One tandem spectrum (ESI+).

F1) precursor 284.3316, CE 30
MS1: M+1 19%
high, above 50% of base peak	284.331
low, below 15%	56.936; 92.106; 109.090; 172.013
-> Ion formula probably C19H42N+. Elutes at 1.5 min.

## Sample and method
Sample origin: Homo sapiens
Mass spectrometer: Thermo Q Exactive Orbitrap
Method: positive ion mode, C18 reversed phase
Material: melanoma cells
Strain: A375
Extract: methanol
Run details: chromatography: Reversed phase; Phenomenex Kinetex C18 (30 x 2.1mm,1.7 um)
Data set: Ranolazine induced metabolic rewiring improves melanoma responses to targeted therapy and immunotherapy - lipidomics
